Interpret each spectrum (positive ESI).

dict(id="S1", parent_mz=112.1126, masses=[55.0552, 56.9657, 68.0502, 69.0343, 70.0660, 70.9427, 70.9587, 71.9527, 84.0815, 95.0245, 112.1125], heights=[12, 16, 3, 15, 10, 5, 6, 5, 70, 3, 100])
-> Mass differences fit C2H4 to 84.0815, C3H6 to 70.0660. CE 27.5.

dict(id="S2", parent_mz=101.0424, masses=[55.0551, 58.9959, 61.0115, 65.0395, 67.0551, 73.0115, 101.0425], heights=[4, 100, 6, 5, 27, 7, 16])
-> Mass differences fit H2S to 67.0551, C3H6 to 58.9959. CE 27.5.

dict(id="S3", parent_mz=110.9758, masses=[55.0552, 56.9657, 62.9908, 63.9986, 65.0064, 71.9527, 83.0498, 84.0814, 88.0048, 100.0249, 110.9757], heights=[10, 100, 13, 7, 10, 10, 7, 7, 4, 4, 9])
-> Likely calcium adduct ion: CaC3H3O2+. (p = 0.67). CE 27.5.

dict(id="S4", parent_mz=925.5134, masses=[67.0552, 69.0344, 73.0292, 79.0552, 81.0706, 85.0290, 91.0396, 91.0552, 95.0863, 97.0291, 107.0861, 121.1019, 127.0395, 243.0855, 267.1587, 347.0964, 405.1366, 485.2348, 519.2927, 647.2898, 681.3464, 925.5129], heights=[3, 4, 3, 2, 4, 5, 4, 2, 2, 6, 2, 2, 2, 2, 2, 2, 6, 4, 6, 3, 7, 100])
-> Ion formula probably C46H78NaO17+. (p = 0.56). CE 27.5.
Annotated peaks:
  925.5129: C46H78NaO17+ (precursor)
  681.3464: C33H54NaO13+
  647.2898: C28H48NaO15+
  519.2927: C27H44NaO8+
  405.1366: C15H26NaO11+
  347.0964: C12H20NaO10+
  267.1587: C15H23O4+
  127.0395: C6H7O3+
  121.1019: C9H13+
  107.0861: C8H11+
  97.0291: C5H5O2+
  95.0863: C7H11+
  91.0552: C7H7+
  91.0396: C3H7O3+
  85.0290: C4H5O2+
  81.0706: C6H9+
  79.0552: C6H7+
  73.0292: C3H5O2+
  69.0344: C4H5O+
  67.0552: C5H7+

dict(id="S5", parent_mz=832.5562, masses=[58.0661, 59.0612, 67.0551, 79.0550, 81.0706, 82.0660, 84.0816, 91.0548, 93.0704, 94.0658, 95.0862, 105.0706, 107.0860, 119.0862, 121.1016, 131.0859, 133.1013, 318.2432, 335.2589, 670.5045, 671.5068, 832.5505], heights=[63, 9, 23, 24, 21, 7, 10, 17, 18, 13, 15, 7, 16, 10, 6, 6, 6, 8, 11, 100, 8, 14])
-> Mass differences fit C6H10O5 to 670.5045. Small ions: 133.1013 C10H13+, 131.0859 C10H11+, 121.1016 C9H13+, 119.0862 C9H11+, 107.0860 C8H11+, 93.0704 C7H9+, 91.0548 C7H7+. Possible markers: 91.0548 (benzyl or tropylium). CE 27.5.

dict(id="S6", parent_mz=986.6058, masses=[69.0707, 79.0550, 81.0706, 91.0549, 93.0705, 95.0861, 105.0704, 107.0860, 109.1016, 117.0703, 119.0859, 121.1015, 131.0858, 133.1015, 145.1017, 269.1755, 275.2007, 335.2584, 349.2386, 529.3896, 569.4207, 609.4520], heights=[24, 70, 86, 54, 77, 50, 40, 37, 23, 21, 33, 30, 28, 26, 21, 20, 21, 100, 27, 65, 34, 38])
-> Small ions: 145.1017 C11H13+, 133.1015 C10H13+, 131.0858 C10H11+, 121.1015 C9H13+, 119.0859 C9H11+, 117.0703 C9H9+, 109.1016 C8H13+, 107.0860 C8H11+, 105.0704 C8H9+, 95.0861 C7H11+. CE 27.5.

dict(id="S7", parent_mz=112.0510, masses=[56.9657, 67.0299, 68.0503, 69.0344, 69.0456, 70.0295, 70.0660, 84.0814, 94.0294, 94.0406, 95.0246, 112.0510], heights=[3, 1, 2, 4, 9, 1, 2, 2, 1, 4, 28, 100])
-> [M+H]+ of C4H5N3O; best candidate, uncertain: Cytosine, N=c1ccnc(O)[nH]1. Class: Diazines. (p = 0.58). CE 27.5.
Possible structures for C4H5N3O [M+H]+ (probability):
  Cytosine, N=c1ccnc(O)[nH]1: 0.58
  1-hydroxypyrimidin-4-imine, N=c1ccn(O)cn1: 0.05
  none of these: 0.37
Annotated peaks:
  112.0510: C4H6N3O+ (precursor)
  95.0246: C4H3N2O+ loss of NH3
  94.0406: C4H4N3+ loss of H2O
  70.0295: C3H4NO+ loss of CH2N2
  69.0456: C3H5N2+ loss of HNCO
  67.0299: C3H3N2+ loss of CH3NO

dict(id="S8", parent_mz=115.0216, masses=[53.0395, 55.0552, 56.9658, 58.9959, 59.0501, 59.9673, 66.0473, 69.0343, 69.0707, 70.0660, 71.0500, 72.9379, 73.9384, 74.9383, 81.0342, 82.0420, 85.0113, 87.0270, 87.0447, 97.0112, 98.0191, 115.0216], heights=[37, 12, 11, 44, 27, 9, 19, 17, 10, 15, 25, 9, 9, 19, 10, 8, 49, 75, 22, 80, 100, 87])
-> Mass differences fit H2O to 97.0112, CO to 87.0270, CH2O to 85.0113, H2S to 81.0342. CE 27.5.

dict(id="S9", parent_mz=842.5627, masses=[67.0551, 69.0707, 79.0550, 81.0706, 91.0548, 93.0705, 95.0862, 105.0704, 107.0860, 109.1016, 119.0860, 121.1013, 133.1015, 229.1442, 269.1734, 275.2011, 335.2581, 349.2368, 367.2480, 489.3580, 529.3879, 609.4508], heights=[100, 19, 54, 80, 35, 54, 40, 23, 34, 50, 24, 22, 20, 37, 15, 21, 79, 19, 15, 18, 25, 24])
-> Small ions: 133.1015 C10H13+, 121.1013 C9H13+, 119.0860 C9H11+, 109.1016 C8H13+, 107.0860 C8H11+, 105.0704 C8H9+, 95.0862 C7H11+, 93.0705 C7H9+, 91.0548 C7H7+. Possible markers: 91.0548 (benzyl or tropylium). CE 27.5.

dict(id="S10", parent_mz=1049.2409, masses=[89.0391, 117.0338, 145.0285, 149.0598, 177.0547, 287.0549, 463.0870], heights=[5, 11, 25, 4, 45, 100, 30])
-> Ion formula probably C46H49O28+. (p = 0.51). CE 27.5.
Annotated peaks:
  463.0870: C21H19O12+
  287.0549: C15H11O6+
  177.0547: C10H9O3+
  149.0598: C9H9O2+
  145.0285: C9H5O2+
  117.0338: C8H5O+
  89.0391: C7H5+

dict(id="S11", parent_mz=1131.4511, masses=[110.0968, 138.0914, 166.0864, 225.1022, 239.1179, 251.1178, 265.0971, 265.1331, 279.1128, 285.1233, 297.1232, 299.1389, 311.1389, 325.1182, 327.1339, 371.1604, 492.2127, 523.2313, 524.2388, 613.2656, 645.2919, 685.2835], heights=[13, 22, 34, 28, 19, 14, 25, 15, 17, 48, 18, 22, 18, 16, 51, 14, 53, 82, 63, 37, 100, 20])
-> Small ions: 138.0914 C8H12NO+, 110.0968 C7H12N+. CE 27.5.

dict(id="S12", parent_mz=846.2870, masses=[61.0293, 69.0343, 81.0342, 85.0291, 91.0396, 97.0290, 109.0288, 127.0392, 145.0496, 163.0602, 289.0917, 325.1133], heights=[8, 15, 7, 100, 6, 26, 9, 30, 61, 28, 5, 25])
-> [M+NH4]+ of C33H48O24; a weak lead is O=C(C=Cc1ccc(O)c(O)c1)OC1OC(COC2OC(CO)C(O)C(O)C2O)C(O)C(O)C1OC1OC(CO)C(OC2OC(CO)C(O)C(O)C2O)C(O)C1O or something close to it. (p = 0.53). CE 27.5.
Possible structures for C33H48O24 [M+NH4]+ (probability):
  O=C(C=Cc1ccc(O)c(O)c1)OC1OC(COC2OC(CO)C(O)C(O)C2O)C(O)C(O)C1OC1OC(CO)C(OC2OC(CO)C(O)C(O)C2O)C(O)C1O: 0.17
  none of these: 0.83
Annotated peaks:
  325.1133: C12H21O10+
  289.0917: C12H17O8+
  163.0602: C6H11O5+
  145.0496: C6H9O4+
  127.0392: C6H7O3+
  109.0288: C6H5O2+
  97.0290: C5H5O2+
  91.0396: C3H7O3+
  85.0291: C4H5O2+
  81.0342: C5H5O+
  69.0343: C4H5O+
  61.0293: C2H5O2+

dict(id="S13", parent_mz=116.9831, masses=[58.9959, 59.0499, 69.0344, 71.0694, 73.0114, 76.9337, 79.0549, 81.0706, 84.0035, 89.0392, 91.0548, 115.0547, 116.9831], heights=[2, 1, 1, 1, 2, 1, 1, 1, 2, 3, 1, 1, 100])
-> The ion at 58.9959 would be the monomer if this is a proton-bound dimer. CE 27.5.

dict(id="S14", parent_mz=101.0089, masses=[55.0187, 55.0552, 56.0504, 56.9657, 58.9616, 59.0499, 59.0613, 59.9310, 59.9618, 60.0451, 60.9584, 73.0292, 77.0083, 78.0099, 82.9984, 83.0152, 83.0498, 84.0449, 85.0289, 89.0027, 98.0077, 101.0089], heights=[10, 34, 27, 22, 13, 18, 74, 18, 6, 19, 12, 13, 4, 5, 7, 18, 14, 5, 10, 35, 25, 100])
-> Mass differences fit C3H6 to 58.9616. CE 27.5.

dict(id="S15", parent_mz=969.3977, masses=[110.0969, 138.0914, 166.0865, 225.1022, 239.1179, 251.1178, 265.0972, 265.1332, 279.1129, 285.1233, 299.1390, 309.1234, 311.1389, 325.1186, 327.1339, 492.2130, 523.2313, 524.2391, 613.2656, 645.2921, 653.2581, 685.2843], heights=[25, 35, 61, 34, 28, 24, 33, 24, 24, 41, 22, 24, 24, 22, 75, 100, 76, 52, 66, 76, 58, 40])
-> Mass differences fit C12H20O10 to 645.2921. Small ions: 166.0865 C9H12NO2+, 138.0914 C8H12NO+, 110.0969 C7H12N+. CE 27.5.

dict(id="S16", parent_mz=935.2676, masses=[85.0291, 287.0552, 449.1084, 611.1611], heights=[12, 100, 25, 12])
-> [M+H]+ of C39H50O26; a weak lead is O=c1c(OC2OC(CO)C(O)C(O)C2OC2OC(CO)C(O)C(O)C2OC2OC(CO)C(O)C(O)C2O)c(-c2ccc(O)cc2)oc2cc(OC3OC(CO)C(O)C(O)C3O)cc(O)c12 or something close to it. (p = 0.53). CE 27.5.
Annotated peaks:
  611.1611: C27H31O16+
  449.1084: C21H21O11+
  287.0552: C15H11O6+
  85.0291: C4H5O2+

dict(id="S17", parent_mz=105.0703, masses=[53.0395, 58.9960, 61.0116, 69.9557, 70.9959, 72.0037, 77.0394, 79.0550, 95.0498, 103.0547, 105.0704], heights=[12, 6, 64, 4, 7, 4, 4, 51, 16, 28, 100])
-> Ion formula probably C8H9+. The call may need more than this one scan. CE 27.5.

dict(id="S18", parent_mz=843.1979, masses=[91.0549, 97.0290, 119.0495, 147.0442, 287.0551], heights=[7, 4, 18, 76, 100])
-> [M+H]+ of C39H38O21; a weak lead is O=C(O)CC(=O)OCC1OC(Oc2c(-c3ccc(O)cc3)oc3cc(O)cc(O)c3c2=O)C(OC2OC(CO)C(O)C(O)C2OC(=O)C=Cc2ccc(O)cc2)C(O)C1O or something close to it. (p = 0.52). CE 27.5.
Possible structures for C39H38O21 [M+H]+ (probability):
  O=C(O)CC(=O)OCC1OC(Oc2cc(=O)cc3oc(-c4ccc(O)c(O)c4)c(OC4OC(COC(=O)C=Cc5ccc(O)cc5)C(O)C(O)C4O)cc2-3)C(O)C(O)C1O: 0.07
  O=C(O)CC(=O)OCC1OC(Oc2c(-c3ccc(O)cc3)oc3cc(O)cc(O)c3c2=O)C(OC2OC(CO)C(O)C(O)C2OC(=O)C=Cc2ccc(O)cc2)C(O)C1O: 0.04
  none of these: 0.89
Annotated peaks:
  287.0551: C15H11O6+
  147.0442: C9H7O2+
  119.0495: C8H7O+
  97.0290: C5H5O2+
  91.0549: C7H7+

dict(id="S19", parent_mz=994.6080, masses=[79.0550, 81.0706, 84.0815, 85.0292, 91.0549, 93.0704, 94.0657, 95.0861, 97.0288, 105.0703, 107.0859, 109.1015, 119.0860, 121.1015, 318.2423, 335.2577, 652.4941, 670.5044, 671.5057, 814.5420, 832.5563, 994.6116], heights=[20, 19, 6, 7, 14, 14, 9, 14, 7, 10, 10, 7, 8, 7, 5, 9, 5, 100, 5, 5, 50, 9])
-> Mass differences fit C6H10O5 to 832.5563, C12H20O10 to 670.5044. Small ions: 121.1015 C9H13+, 119.0860 C9H11+, 109.1015 C8H13+, 107.0859 C8H11+, 105.0703 C8H9+, 97.0288 C5H5O2+, 95.0861 C7H11+, 94.0657 C6H8N+, 93.0704 C7H9+. CE 27.5.

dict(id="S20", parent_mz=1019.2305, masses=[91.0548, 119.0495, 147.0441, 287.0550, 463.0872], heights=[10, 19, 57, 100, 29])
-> Ion formula probably C45H47O27+. (p = 0.81). CE 27.5.
Annotated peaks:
  463.0872: C21H19O12+
  287.0550: C15H11O6+
  147.0441: C9H7O2+
  119.0495: C8H7O+
  91.0548: C7H7+

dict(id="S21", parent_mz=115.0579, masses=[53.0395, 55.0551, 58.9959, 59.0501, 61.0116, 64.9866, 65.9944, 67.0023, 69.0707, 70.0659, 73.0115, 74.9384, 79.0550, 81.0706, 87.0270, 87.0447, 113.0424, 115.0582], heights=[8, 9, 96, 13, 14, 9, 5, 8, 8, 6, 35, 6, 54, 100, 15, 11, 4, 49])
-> Mass differences fit C2H4 to 87.0270, H2S to 81.0706, C3H6 to 73.0115, C4H8 to 58.9959. CE 27.5.

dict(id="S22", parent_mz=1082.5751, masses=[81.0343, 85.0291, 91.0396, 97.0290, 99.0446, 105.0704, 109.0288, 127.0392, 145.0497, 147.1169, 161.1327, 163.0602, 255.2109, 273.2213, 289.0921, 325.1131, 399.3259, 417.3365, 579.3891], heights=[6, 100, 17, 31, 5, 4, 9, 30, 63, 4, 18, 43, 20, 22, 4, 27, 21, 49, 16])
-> [M+NH4]+ of C51H84O23; a weak lead is CC1CCC2(OC1)OC1CC3C4CCC5CC(OC6OC(CO)C(OC7OC(COC8OC(CO)C(O)C(O)C8O)C(O)C(O)C7OC7OC(CO)C(O)C(O)C7O)C(O)C6O)CCC5(C)C4CCC3(C)C1C2C or something close to it. (p = 0.52). CE 27.5.
Annotated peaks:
  417.3365: C27H45O3+
  399.3259: C27H43O2+
  325.1131: C12H21O10+
  289.0921: C12H17O8+
  273.2213: C19H29O+
  255.2109: C19H27+
  163.0602: C6H11O5+
  161.1327: C12H17+
  147.1169: C11H15+
  145.0497: C6H9O4+
  127.0392: C6H7O3+
  109.0288: C6H5O2+
  105.0704: C8H9+
  99.0446: C5H7O2+
  97.0290: C5H5O2+
  91.0396: C3H7O3+
  85.0291: C4H5O2+
  81.0343: C5H5O+

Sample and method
Study organism: Allium macrostemon
Mass spectrometer: Q Exactive
Title: Reference metabolome of Allium macrostemon, several tissues, redundant spectra removed
